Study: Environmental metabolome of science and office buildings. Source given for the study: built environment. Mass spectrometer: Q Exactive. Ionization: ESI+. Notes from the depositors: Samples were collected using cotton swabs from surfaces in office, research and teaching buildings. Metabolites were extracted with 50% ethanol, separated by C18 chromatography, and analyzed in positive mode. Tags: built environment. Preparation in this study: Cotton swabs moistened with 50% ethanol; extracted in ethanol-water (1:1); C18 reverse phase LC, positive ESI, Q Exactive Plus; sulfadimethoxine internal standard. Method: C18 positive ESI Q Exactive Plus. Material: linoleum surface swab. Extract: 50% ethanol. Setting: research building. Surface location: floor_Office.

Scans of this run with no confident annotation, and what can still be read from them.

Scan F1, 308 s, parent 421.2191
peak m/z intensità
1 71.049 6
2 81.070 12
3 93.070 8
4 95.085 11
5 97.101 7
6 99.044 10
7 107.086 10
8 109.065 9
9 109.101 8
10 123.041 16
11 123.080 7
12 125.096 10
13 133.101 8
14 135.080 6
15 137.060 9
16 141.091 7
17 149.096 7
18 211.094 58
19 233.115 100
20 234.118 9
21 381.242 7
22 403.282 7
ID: By mass alone: 149.096 C10H13O+, 141.091 C8H13O2+, 137.060 C8H9O2+, 135.080 C9H11O+, 133.101 C10H13+, 125.096 C8H13O+, 123.080 C8H11O+, 109.101 C8H13+, 109.065 C7H9O+, 107.086 C8H11+, 99.044 C5H7O2+, 97.101 C7H13+, 95.085 C7H11+, 93.070 C7H9+, 81.070 C6H9+, 71.049 C4H7O+. Candidate ion formulas, none certain: C21H34NaO7+ (score 0.24, explains 88%).

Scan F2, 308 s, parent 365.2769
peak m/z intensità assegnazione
1 95.085 1
2 99.044 1
3 107.085 1
4 123.041 5 C5H8NaO2+
5 126.052 40 C4H9NNaO2+
6 240.232 21 C15H30NO+ (loss of C4H8NNaO2)
7 241.235 2
8 262.214 33 C15H29NNaO+ (loss of C4H9NO2)
9 263.217 3
10 303.241 1
11 307.272 45 C17H36N2NaO+ (loss of C2H2O2)
12 308.275 5
13 365.277 100 C19H38N2NaO3+ precursor
ID: [M+Na]+ of C19H38N2O3; probably Lauramidopropyl betaine, CCCCCCCCCCCC(=O)NCCC[N+](C)(C)CC(=O)[O-] or a near isomer.
Ranked candidates for C19H38N2O3 [M+Na]+: Lauramidopropyl betaine, CCCCCCCCCCCC(=O)NCCC[N+](C)(C)CC(=O)[O-] (0.85); not listed (0.15)

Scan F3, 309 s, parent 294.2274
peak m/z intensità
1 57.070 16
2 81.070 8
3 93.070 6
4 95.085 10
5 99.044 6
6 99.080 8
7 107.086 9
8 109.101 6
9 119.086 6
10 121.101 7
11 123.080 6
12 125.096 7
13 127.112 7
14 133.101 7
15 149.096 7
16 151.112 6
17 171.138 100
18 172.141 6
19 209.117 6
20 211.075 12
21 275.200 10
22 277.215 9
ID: Ion C14H32NO5+, likely [M+NH4]+ of C14H28O5; structure open. Some main peaks are unassigned, so the spectrum may be mixed.

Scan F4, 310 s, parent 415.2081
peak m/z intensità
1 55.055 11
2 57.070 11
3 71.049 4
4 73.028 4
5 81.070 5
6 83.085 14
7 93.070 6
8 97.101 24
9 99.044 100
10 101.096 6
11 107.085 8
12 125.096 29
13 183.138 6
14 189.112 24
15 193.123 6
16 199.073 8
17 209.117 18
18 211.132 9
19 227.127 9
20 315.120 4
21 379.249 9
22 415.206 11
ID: By mass alone: 125.096 C8H13O+, 107.085 C8H11+, 101.096 C6H13O+, 99.044 C5H7O2+, 97.101 C7H13+, 93.070 C7H9+, 83.085 C6H11+, 81.070 C6H9+, 57.070 C4H9+, 55.055 C4H7+. Candidate ion formulas, none certain: C22H32NaO6+ (score 0.10, explains 96%).

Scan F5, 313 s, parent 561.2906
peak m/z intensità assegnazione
1 59.049 25 C3H7O+
2 83.085 37 C6H11+
3 97.101 22 C7H13+
4 107.085 15 C8H11+
5 111.080 26 C7H11O+
6 125.096 41 C8H13O+
7 139.075 19 C8H11O2+
8 143.070 35 C7H11O3+
9 153.091 15 C9H13O2+
10 157.086 14 C8H13O3+
11 175.096 44 C8H15O4+
12 189.112 38 C9H17O4+
13 199.096 35 C10H15O4+
14 213.112 100 C11H17O4+
15 227.127 90 C12H19O4+
16 369.191 17 C19H29O7+ (loss of C8H16O5)
17 373.185 28 C18H29O8+ (loss of C9H16O4)
18 383.205 22 C20H31O7+ (loss of C7H14O5)
19 387.201 31 C19H31O8+ (loss of C8H14O4)
20 401.216 32 C20H33O8+ (loss of C7H12O4)
21 525.267 27 C27H41O10+ (loss of 2 H2O)
22 543.271 17
ID: Tentative composition C27H45O12+.

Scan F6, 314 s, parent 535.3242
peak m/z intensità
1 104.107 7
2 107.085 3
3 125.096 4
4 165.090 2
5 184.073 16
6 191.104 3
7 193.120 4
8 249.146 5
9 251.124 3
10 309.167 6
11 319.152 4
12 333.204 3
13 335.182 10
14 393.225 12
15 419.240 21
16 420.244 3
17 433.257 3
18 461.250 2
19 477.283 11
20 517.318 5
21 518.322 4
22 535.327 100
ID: By mass alone: 125.096 C8H13O+, 107.085 C8H11+, 104.107 C5H14NO+. Commonly read as 104.107 (choline), though other structures fit.

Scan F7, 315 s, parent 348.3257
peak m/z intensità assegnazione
1 58.065 9 C3H8N+
2 81.070 1
3 91.054 30 C7H7+
4 92.058 1
5 95.085 1
6 97.101 1
7 107.085 1
8 109.065 1
9 113.059 1
10 119.085 2 C9H11+
11 125.096 2 C8H13O+
12 189.112 3
13 251.125 1
14 256.263 19 C16H34NO+ (loss of C7H8)
15 257.267 1
16 331.190 1
17 348.326 100 C23H42NO+ precursor
ID: Ion C23H42NO+, likely [M]+ of C23H42NO; structure open. Likely class: Benzene and substituted derivatives.
Ranked candidates for C23H42NO [M]+: C[N+](C)(CCCCCCCCCCCCCCO)Cc1ccccc1 (in silico) (0.18); not listed (0.82)

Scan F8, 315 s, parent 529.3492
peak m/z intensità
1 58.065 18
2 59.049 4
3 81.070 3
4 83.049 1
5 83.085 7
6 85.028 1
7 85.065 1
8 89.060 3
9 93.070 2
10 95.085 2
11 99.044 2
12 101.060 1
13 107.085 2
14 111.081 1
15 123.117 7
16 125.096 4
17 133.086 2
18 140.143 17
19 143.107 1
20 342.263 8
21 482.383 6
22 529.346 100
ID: By mass alone: 143.107 C8H15O2+, 140.143 C9H18N+, 133.086 C6H13O3+, 125.096 C8H13O+, 123.117 C9H15+, 111.081 C7H11O+, 107.085 C8H11+, 101.060 C5H9O2+, 99.044 C5H7O2+, 95.085 C7H11+, 93.070 C7H9+, 89.060 C4H9O2+, 85.065 C5H9O+, 85.028 C4H5O2+, 83.085 C6H11+, 83.049 C5H7O+, 81.070 C6H9+, 59.049 C3H7O+, 58.065 C3H8N+. Commonly read as 89.060 (polyethylene glycol unit), though other structures fit.
